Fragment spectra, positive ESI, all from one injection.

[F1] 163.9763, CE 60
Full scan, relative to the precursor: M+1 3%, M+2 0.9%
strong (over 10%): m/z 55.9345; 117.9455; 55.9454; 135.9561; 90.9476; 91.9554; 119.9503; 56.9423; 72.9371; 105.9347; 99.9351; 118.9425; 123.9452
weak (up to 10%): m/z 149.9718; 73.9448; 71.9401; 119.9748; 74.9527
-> Likely inorganic or metal-containing ion. tR 769 s.

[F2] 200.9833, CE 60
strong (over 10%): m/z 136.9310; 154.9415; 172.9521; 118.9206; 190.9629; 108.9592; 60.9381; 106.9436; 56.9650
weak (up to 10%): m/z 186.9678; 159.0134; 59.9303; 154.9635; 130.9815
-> Likely inorganic or metal-containing ion. The spectrum may be mixed. tR 772 s.

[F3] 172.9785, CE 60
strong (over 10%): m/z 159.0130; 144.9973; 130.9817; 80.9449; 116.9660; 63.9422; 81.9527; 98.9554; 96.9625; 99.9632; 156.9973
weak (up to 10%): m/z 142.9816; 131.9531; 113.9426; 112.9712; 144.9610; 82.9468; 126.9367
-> Likely inorganic or metal-containing ion. The spectrum may be mixed. tR 770 s.

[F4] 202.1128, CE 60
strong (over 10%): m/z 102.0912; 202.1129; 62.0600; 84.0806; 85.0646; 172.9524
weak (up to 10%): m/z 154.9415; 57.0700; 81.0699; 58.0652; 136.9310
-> Unassigned. tR 773 s.

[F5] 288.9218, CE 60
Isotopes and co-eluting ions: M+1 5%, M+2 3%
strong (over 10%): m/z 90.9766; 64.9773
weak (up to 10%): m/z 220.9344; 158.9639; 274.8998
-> Likely inorganic or metal-containing ion. tR 771 s.

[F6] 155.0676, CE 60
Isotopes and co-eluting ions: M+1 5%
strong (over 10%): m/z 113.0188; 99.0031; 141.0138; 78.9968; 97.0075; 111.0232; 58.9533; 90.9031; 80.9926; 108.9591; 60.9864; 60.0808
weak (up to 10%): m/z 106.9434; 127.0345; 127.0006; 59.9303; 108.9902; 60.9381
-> The ion is C6H12NaO3+. Another ion of the same compound would help confirm this. Much of the strong signal is not assigned to this ion. tR 773 s.

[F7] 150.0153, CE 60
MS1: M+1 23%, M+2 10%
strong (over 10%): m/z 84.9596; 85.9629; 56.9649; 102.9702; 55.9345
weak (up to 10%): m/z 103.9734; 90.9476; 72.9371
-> Likely inorganic or metal-containing ion. tR 771 s.

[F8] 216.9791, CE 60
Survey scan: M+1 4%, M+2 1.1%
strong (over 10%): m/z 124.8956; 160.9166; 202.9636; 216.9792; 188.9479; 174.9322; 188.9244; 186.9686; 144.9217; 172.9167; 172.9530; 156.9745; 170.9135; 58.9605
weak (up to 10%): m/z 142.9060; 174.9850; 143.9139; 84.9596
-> Likely inorganic or metal-containing ion. tR 772 s.

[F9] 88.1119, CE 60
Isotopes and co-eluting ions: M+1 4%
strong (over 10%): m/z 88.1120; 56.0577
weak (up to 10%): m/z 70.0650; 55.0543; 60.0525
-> Best ion formula, uncertain: C5H14N+. tR 770 s.

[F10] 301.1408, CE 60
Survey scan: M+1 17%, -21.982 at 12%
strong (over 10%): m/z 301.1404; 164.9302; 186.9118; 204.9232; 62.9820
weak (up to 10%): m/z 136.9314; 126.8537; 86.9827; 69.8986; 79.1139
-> The ion is C16H22NaO4+. Another ion of the same compound would help confirm this. Much of the strong signal is not assigned to this ion. tR 769 s.

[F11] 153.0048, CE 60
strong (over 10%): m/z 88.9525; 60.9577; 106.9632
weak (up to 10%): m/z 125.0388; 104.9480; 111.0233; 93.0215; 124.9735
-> Likely inorganic or metal-containing ion. The spectrum may be mixed. tR 771 s.

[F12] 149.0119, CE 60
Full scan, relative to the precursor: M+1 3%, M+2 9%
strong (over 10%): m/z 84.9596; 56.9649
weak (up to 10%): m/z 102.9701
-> Likely calcium adduct ion: CaC3H9O4+. tR 770 s.

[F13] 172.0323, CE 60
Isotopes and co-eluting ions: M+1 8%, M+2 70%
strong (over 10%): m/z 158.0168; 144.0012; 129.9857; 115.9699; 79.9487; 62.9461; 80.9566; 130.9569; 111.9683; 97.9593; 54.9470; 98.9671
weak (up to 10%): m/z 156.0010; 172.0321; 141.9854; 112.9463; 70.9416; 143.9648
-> Likely inorganic or metal-containing ion. tR 772 s.

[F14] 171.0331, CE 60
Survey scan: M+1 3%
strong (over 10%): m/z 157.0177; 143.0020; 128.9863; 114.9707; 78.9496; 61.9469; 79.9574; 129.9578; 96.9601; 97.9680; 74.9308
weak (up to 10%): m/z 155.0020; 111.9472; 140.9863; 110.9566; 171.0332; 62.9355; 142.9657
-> Likely inorganic or metal-containing ion. tR 770 s.

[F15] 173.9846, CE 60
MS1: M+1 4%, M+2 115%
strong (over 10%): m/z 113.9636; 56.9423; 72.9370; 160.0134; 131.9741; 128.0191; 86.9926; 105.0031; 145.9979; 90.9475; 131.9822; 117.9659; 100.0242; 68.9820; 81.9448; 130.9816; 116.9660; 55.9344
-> Likely inorganic or metal-containing ion. tR 769 s.

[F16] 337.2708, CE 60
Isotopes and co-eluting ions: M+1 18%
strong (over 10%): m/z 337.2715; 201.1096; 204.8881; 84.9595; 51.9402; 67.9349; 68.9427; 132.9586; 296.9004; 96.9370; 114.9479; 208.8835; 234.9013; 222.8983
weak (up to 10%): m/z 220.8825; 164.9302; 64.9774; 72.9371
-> Unknown. tR 770 s.

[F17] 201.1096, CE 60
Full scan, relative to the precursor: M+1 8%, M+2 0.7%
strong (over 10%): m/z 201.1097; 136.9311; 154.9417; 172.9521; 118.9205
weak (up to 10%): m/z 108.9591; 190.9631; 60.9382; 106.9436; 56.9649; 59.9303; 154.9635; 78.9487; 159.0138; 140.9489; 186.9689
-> Likely inorganic or metal-containing ion. tR 772 s.

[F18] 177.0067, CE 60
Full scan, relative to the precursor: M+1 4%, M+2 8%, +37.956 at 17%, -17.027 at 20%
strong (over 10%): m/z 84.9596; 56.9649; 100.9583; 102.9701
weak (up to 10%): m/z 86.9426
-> Likely inorganic or metal-containing ion. tR 770 s.

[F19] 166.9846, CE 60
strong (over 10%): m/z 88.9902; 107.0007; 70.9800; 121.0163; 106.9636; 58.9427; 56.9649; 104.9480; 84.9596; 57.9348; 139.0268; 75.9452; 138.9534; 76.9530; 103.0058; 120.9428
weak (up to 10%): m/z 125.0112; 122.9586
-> Likely inorganic or metal-containing ion. The spectrum may be mixed. tR 770 s.

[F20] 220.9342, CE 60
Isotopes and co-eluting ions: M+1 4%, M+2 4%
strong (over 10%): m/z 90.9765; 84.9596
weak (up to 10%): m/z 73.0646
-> Likely inorganic or metal-containing ion. tR 770 s.

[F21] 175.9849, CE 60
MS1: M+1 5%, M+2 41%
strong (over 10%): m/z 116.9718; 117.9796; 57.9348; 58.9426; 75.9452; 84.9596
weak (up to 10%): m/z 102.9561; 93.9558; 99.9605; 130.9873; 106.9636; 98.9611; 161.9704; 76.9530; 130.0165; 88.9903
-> Likely inorganic or metal-containing ion. tR 769 s.

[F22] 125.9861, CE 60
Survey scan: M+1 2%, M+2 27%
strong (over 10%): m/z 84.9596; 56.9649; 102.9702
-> Likely calcium adduct ion: CaC3H4NO2+. tR 769 s.

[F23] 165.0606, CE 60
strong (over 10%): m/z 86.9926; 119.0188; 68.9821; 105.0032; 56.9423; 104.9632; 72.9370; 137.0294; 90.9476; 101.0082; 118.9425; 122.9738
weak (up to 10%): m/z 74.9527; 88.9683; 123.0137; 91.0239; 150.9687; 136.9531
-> Likely magnesium adduct ion: MgC4H13O5+. The spectrum may be mixed. tR 772 s.

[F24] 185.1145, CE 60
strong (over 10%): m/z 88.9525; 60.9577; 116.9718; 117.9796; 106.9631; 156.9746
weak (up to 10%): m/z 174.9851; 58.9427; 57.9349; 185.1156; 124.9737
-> Likely inorganic or metal-containing ion. The spectrum may be mixed. tR 772 s.

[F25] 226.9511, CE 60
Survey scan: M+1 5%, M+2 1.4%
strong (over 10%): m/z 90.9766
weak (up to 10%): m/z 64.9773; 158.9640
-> Likely salt cluster ion: C3H3O6Na4+. tR 771 s.

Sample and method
Instrument: Thermo Q Exactive Orbitrap
Study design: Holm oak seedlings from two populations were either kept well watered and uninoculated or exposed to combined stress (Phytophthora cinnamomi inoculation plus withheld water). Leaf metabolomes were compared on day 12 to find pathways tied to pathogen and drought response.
Run details: method: positive mode; material: cytokinins mix; run type: standard; chromatography: Reversed phase; ACQUITY UPLC BEH C18 (100 x 2.1mm,1.7um)
Title: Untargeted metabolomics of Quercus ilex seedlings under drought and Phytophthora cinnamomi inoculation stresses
